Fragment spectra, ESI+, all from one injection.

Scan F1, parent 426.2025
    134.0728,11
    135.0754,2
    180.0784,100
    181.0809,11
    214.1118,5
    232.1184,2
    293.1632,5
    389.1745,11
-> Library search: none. Formula candidates: C23H28N3O5+ 0.38. Eluted at 78 s.

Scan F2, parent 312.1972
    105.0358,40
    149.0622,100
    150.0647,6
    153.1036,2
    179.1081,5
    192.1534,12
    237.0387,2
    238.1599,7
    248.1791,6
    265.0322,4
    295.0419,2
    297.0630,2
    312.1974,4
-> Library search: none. Formula candidates: C12H30N3O4S+ 0.24. Eluted at 134 s.

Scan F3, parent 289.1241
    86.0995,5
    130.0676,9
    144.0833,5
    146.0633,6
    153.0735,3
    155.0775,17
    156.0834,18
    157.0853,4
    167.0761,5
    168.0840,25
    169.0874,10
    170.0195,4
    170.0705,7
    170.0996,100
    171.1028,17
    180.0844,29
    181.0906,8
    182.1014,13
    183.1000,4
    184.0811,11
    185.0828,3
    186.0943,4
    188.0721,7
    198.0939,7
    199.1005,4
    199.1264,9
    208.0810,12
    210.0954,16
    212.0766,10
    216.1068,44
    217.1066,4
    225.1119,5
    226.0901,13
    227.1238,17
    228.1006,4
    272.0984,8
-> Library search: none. Formula candidates: C12H21N2O4S+ 0.30. Eluted at 150 s.

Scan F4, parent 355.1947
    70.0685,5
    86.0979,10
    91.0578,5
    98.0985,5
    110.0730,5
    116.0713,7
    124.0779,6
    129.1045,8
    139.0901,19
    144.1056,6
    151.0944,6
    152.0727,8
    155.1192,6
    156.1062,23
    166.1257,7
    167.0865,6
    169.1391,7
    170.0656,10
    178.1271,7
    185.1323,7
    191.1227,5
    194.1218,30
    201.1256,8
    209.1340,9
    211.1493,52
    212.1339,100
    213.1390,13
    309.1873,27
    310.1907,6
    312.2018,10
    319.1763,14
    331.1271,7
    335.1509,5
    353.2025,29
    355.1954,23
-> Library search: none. No confident formula. Neutral losses: 2 H2O to 319.1763, CH2O2 to 309.1873. Fragments with one fitting formula: 129.1045 C6H13N2O+, 124.0779 C7H10NO+, 116.0713 C5H10NO2+, 86.0979 C5H12N+. Eluted at 177 s.

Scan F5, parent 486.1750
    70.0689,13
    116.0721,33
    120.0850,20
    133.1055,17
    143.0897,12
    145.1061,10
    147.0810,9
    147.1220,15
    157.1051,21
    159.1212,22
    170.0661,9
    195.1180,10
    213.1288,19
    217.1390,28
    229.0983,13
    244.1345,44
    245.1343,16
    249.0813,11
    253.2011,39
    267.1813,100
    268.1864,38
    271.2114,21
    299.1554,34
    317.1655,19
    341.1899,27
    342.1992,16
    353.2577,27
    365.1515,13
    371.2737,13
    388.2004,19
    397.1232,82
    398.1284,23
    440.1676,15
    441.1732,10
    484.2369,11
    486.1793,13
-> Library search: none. No confident formula. Neutral losses: CH2O2 to 440.1676, H3PO4 to 388.2004. Fragments with one fitting formula: 116.0721 C5H10NO2+. Eluted at 183 s.

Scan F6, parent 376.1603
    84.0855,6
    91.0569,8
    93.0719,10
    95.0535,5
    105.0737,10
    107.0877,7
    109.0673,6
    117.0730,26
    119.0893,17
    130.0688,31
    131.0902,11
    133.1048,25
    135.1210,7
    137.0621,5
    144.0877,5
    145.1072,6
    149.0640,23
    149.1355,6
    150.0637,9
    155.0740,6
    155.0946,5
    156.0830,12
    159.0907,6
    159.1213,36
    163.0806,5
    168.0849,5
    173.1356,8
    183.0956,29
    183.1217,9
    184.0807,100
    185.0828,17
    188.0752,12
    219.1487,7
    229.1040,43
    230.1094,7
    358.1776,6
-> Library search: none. Formula candidates: C20H26NO4S+ 0.14. Fragments with one fitting formula: 107.0877 C8H11+, 93.0719 C7H9+. Eluted at 190 s.

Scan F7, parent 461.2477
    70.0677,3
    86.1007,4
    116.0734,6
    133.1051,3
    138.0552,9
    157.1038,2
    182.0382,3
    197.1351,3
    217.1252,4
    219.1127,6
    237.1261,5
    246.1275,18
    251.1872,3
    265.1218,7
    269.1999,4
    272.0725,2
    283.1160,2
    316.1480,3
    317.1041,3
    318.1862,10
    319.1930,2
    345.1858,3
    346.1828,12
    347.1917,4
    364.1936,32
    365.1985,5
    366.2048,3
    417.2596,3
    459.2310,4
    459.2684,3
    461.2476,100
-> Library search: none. Formula candidates: C25H37N2O4S+ 0.11. Eluted at 206 s.

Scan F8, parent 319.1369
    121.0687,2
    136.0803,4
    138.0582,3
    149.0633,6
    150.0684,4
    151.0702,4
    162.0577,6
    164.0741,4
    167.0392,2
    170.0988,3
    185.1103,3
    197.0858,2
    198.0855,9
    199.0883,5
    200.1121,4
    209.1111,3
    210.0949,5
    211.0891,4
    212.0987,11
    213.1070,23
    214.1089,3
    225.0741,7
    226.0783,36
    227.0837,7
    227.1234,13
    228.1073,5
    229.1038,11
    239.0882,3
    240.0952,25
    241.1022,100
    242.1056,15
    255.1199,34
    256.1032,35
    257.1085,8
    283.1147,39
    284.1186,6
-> Ion formula probably C13H23N2O5S+. Confidence 0.64. Eluted at 207 s.
Peaks:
  149.0633 = C6H13O2S+
  162.0577 = C6H12NO2S+
  199.0883 = C12H11N2O+
  200.1121 = C10H18NOS+
  210.0949 = C11H16NOS+
  213.1070 = C10H17N2OS+
  227.1234 = C11H19N2OS+
  228.1073 = C11H18NO2S+
  229.1038 = C10H17N2O2S+
  241.1022 = C11H17N2O2S+
  255.1199 = C12H19N2O2S+
  256.1032 = C12H18NO3S+
  283.1147 = C13H19N2O3S+

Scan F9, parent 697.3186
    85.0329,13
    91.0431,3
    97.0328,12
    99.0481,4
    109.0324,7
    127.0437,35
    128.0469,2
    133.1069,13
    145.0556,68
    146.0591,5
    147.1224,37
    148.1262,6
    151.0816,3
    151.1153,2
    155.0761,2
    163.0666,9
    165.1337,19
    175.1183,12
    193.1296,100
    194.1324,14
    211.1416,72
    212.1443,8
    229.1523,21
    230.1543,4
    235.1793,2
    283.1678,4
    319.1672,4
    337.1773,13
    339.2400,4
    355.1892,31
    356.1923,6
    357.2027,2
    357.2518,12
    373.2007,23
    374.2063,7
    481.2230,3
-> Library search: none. No confident formula. Eluted at 257 s.

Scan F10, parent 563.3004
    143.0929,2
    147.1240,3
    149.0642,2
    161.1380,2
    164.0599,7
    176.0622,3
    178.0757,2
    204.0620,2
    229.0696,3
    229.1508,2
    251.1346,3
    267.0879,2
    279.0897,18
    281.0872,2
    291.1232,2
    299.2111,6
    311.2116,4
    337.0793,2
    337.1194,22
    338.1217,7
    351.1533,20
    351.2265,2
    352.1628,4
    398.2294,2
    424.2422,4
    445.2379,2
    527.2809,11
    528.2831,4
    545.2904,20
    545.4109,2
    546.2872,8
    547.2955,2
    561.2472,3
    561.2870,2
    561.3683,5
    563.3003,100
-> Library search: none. No confident formula. Neutral losses: H2O to 545.2904, 2 H2O to 527.2809. Fragments with one fitting formula: 147.1240 C5H15N4O+. Eluted at 259 s.

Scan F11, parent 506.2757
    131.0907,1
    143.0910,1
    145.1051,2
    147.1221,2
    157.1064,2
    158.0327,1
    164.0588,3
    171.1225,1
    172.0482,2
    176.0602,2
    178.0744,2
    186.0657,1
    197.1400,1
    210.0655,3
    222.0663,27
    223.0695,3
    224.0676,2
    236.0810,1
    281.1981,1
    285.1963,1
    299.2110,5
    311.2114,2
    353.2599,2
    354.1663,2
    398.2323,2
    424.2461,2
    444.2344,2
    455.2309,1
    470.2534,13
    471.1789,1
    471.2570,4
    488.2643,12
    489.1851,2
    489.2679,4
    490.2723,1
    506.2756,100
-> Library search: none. No confident formula. Neutral losses: H2O to 488.2643, 2 H2O to 470.2534. Eluted at 262 s.

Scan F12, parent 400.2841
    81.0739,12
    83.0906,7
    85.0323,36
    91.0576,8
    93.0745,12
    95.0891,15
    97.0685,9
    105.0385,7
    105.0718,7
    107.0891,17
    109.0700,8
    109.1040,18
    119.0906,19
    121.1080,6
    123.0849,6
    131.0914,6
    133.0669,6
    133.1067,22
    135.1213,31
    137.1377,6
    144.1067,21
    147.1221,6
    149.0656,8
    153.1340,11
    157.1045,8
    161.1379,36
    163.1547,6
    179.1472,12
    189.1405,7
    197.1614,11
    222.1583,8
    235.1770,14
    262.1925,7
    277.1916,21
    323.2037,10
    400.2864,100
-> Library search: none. No confident formula. Fragments with one fitting formula: 163.1547 C6H19N4O+. Eluted at 262 s.

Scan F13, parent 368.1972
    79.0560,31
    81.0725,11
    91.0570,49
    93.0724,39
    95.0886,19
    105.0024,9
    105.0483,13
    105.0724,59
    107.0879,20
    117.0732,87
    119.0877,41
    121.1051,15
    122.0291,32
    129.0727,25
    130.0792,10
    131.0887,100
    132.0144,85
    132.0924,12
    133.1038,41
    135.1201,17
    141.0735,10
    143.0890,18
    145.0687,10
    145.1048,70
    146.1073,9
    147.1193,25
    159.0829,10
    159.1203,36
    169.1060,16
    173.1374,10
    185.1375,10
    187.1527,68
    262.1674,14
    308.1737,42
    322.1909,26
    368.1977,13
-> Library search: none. No confident formula. Neutral losses: CH2O2 to 322.1909. Fragments with one fitting formula: 79.0560 C6H7+. Eluted at 294 s.

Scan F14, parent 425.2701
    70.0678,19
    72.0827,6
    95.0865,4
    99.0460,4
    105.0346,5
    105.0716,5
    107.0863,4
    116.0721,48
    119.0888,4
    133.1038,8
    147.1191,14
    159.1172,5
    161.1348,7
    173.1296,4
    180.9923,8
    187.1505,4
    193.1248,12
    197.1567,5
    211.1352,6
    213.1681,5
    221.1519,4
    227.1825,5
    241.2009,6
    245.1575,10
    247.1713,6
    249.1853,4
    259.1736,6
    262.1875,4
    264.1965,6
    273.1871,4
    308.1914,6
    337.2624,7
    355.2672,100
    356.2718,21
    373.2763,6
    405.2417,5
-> Ion formula probably C22H37N2O6+. This spectrum alone may not be enough to confirm it. Much of the strong signal is not assigned to this ion. Eluted at 314 s.

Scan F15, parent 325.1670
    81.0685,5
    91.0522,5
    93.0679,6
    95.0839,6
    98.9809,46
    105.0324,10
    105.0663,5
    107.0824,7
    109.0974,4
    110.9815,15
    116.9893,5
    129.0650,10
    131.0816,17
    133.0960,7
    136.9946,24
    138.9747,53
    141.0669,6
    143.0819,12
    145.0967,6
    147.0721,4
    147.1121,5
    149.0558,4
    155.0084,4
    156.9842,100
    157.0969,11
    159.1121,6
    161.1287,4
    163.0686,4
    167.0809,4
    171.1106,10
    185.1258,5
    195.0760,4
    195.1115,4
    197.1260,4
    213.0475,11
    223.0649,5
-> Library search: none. No confident formula. Fragments with one fitting formula: 147.1121 C6H15N2O2+, 133.0960 C5H13N2O2+. Eluted at 394 s.

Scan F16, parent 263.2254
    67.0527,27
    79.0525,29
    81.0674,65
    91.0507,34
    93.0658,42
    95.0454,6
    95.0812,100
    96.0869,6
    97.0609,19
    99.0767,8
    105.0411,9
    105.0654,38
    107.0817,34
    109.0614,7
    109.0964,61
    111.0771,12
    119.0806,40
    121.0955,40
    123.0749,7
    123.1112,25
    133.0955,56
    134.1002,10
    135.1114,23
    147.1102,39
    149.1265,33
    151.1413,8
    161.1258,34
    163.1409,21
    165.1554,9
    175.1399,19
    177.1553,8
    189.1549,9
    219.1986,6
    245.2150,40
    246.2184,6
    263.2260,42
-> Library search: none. No confident formula. Neutral losses: H2O to 245.2150. Eluted at 405 s.

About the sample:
Source: Homo sapiens
Mass spectrometer: maXis
Preparation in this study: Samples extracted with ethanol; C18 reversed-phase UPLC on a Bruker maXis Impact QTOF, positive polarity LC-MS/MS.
Sample: method: C18 RP-UPLC maXis Impact positive mode; clinical group: healthy late preterm infant; material: feces
